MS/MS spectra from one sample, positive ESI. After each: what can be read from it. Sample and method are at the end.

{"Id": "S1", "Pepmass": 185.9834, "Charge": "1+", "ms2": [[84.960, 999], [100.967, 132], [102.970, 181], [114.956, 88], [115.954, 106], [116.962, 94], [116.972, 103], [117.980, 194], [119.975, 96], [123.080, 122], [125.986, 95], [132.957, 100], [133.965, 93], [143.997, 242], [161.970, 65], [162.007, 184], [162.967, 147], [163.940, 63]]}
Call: Likely inorganic or metal-containing ion. tR 48 s.

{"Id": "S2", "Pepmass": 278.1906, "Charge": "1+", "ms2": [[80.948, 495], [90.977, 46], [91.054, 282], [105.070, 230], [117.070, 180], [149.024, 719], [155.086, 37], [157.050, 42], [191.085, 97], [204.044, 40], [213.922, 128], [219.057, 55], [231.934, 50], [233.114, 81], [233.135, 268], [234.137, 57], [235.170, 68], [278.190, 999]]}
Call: Ion formula C20H24N+; adduct and structure open. tR 95 s.

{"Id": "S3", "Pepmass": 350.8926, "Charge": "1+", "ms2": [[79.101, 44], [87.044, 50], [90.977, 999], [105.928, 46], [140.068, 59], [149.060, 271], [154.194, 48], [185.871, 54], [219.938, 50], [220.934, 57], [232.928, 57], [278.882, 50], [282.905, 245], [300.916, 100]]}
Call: Likely inorganic or metal-containing ion. tR 45 s.

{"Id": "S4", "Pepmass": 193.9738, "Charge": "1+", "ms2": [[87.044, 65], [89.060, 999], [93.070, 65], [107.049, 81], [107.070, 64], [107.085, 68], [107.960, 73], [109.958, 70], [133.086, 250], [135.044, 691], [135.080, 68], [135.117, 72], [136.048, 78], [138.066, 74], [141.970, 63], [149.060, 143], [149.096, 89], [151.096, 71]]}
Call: Unassigned. tR 75 s.

{"Id": "S5", "Pepmass": 558.4220, "Charge": "1+", "ms2": [[115.075, 96, "C6H11O2+"], [117.091, 999, "C6H13O2+"], [118.094, 52], [175.133, 408, "C9H19O3+"], [176.137, 44], [233.175, 162, "C12H25O4+"], [447.347, 58]]}
Call: Tentatively PPG (9), CC(O)COC(C)COC(C)COC(C)COC(C)COC(C)COC(C)COC(C)COC(C)CO or a related isomer (C27H56O10, [M+NH4]+). Class: Organooxygen compounds. tR 110 s.
Ranked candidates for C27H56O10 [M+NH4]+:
- PPG (9), CC(O)COC(C)COC(C)COC(C)COC(C)COC(C)COC(C)COC(C)COC(C)CO: 36%
- not listed: 64%

{"Id": "S6", "Pepmass": 498.3643, "Charge": "1+", "ms2": [[90.976, 267], [97.065, 102, "C6H9O+"], [115.076, 999, "C6H11O2+"], [117.091, 627, "C6H13O2+"], [119.861, 71], [158.964, 129], [173.117, 73, "C9H17O3+"], [175.133, 277, "C9H19O3+"], [221.920, 55], [226.952, 152], [233.175, 114, "C12H25O4+"], [253.962, 59], [384.420, 67]]}
Call: Likely formula C24H48O9 ([M+NH4]+, ion C24H52NO9+). tR 107 s.

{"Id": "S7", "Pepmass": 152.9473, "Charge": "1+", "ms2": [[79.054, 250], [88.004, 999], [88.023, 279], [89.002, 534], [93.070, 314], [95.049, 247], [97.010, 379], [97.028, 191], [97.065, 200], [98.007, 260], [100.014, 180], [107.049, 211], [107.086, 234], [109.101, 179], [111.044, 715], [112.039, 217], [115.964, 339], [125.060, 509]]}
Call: No confident match or formula. tR 61 s.

{"Id": "S8", "Pepmass": 261.1848, "Charge": "1+", "ms2": [[116.053, 68], [149.059, 40, "C9H9O2+"], [161.836, 40], [188.152, 39], [205.122, 163, "C13H17O2+ (loss of C4H8)"], [261.184, 999, "precursor"]]}
Call: Tentative composition C17H25O2+. tR 7 s.

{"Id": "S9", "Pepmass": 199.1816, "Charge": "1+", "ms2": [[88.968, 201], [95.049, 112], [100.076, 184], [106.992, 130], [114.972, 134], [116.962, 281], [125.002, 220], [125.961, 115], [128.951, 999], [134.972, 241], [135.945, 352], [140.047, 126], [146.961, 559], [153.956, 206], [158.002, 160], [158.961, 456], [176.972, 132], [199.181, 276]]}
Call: Tentative composition C11H23N2O+. This spectrum alone may not be enough to confirm it. Much of the strong signal is not assigned to this ion. tR 68 s.

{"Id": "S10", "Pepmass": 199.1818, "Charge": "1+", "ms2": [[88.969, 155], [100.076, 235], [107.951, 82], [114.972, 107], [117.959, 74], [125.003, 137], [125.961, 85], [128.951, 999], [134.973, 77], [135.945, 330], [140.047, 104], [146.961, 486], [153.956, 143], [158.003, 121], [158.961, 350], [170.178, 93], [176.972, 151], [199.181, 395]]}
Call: Low-mass fragments fit 100.076 C5H10NO+. tR 101 s.

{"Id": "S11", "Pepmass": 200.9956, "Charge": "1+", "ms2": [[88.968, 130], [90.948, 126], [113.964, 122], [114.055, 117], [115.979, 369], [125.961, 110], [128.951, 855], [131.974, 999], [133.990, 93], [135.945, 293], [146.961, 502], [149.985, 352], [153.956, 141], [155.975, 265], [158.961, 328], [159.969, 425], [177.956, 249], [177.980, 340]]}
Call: Likely inorganic or metal-containing ion. tR 18 s.

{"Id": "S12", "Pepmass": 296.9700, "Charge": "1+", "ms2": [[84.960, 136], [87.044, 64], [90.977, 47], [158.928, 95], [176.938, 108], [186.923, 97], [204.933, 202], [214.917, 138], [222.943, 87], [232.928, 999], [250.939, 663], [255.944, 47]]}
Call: Likely inorganic or metal-containing ion. tR 79 s.

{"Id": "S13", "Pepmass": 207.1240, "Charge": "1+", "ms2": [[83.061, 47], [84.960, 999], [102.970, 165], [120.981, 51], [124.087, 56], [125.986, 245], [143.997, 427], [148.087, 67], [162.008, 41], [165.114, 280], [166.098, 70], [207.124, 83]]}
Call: Tentative composition C10H15N4O+. This spectrum alone may not be enough to confirm it. Much of the strong signal is not assigned to this ion. tR 85 s.

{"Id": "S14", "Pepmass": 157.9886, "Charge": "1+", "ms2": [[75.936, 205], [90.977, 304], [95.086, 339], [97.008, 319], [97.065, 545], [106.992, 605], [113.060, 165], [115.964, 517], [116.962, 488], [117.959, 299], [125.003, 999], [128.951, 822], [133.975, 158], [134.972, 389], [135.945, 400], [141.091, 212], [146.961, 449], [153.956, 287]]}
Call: No annotation. tR 71 s.

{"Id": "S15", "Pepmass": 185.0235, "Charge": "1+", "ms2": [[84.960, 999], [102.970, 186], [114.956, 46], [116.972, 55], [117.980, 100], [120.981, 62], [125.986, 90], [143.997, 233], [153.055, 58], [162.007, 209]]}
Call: Reads as calcium adduct ion (CaC5H9N2O3+). tR 38 s.

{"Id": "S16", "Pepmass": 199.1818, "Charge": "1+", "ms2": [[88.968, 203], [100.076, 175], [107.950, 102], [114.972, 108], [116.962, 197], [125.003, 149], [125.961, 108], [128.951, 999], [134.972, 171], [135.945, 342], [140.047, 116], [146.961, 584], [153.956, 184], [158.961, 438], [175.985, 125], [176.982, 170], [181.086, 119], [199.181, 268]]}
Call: Low-mass fragments fit 100.076 C5H10NO+. tR 19 s.

{"Id": "S17", "Pepmass": 442.3383, "Charge": "1+", "ms2": [[99.080, 45, "C6H11O+"], [115.075, 84, "C6H11O2+"], [117.091, 999, "C6H13O2+"], [118.094, 42], [175.133, 379, "C9H19O3+"], [233.175, 124, "C12H25O4+"], [251.185, 61, "C12H27O5+"], [425.311, 162, "C21H45O8+ (loss of NH3)"], [426.317, 45]]}
Call: [M+NH4]+ of C21H44O8; best candidate, uncertain: PPG (7), CC(O)COC(C)COC(C)COC(C)COC(C)COC(C)COC(C)CO. Class: Organooxygen compounds. tR 98 s.
Ranked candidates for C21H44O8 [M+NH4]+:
- PPG (7), CC(O)COC(C)COC(C)COC(C)COC(C)COC(C)COC(C)CO: 59%
- CC(O)COCC(C)OCC(C)OCC(C)OCC(C)OCC(C)OCC(C)O: 4%
- not listed: 37%

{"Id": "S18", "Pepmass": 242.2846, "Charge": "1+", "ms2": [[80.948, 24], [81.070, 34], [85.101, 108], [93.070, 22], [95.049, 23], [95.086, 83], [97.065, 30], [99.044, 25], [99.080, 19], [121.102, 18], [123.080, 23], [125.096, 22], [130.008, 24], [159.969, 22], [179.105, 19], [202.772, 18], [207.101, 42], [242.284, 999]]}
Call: Ion formula C16H36N+; adduct and structure open. tR 108 s.

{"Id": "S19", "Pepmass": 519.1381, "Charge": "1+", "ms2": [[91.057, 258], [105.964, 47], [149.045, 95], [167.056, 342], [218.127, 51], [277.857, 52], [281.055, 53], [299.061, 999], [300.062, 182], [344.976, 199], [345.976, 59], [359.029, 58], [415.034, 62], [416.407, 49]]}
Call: Likely siloxane background ion. tR 7 s.

{"Id": "S20", "Pepmass": 285.0208, "Charge": "1+", "ms2": [[85.065, 45], [89.060, 189], [92.050, 81, "C6H6N+"], [108.044, 321, "C6H6NO+"], [133.086, 81], [156.011, 999, "C6H6NO2S+"], [163.075, 48], [165.091, 74], [179.001, 164], [197.012, 798], [198.016, 64], [215.023, 188], [220.028, 231], [238.038, 53, "C10H9ClN3O2+ (loss of HNS)"], [239.149, 202], [251.128, 58], [253.086, 42], [285.020, 339, "precursor"]]}
Call: [M+H]+ of C10H9ClN4O2S; best candidate, uncertain: Sulfachloropyridazine, Nc1ccc(S(=O)(=O)Nc2ccc(Cl)nn2)cc1. Class: Benzene and substituted derivatives. tR 81 s.
Ranked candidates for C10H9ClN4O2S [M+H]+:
- Sulfachloropyridazine, Nc1ccc(S(=O)(=O)Nc2ccc(Cl)nn2)cc1: 58%
- Sulfaclozine, Nc1ccc(S(=O)(=O)Nc2cncc(Cl)n2)cc1: 37%
- not listed: 5%

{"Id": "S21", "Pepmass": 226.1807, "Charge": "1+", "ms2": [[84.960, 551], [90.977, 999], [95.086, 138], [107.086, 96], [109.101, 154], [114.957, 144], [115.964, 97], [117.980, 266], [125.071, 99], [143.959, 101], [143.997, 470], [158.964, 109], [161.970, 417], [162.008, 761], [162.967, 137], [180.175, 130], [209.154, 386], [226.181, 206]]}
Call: Ion formula C13H24NO2+; adduct and structure open. Another ion of the same compound would help confirm this. Much of the strong signal is not assigned to this ion. tR 98 s.

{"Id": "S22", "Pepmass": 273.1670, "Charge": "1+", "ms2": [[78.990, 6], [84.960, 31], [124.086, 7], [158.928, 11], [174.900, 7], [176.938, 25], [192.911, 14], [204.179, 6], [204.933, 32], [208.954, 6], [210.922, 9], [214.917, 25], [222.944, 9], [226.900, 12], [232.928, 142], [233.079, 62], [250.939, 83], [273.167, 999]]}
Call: Likely inorganic or metal-containing ion. tR 77 s.

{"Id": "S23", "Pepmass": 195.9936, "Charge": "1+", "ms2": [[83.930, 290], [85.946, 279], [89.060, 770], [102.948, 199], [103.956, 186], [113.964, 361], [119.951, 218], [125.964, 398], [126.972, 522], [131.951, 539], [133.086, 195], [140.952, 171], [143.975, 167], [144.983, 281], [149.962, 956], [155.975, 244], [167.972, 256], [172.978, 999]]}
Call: Likely inorganic or metal-containing ion. tR 12 s.

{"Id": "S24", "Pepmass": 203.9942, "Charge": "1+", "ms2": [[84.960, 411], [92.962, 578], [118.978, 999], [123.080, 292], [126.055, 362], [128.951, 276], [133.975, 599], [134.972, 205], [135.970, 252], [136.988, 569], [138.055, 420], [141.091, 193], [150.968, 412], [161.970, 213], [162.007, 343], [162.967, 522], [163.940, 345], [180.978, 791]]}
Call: Likely inorganic or metal-containing ion. tR 55 s.

{"Id": "S25", "Pepmass": 251.1855, "Charge": "1+", "ms2": [[80.948, 260], [84.960, 60], [87.044, 59, "C4H7O2+"], [95.049, 48, "C6H7O+"], [97.991, 187], [104.107, 97], [116.002, 89], [117.091, 999, "C6H13O2+"], [118.094, 73], [119.085, 67, "C9H11+"], [135.102, 52, "C6H15O3+"], [135.117, 48, "C10H15+"], [152.007, 91], [175.133, 112, "C9H19O3+ (loss of C3H8O2)"], [191.070, 66], [193.084, 57], [203.939, 49], [251.184, 85, "precursor"]]}
Call: Tentative composition C12H27O5+. tR 77 s.
Ranked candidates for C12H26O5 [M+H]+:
- Tetrapropylene glycol, CC(O)COC(C)COC(C)COC(C)CO: 16%
- CC(O)COC(C)COCC(C)OCC(C)O: 6%
- 3,6,9,12,15-Pentaoxaheptadecane, CCOCCOCCOCCOCCOCC: 5%
- not listed: 73%

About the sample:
MS platform: Q Exactive
Method: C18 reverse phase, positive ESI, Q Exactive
Run type: blank
Keywords: SEED, untargeted metabolomics, fecal
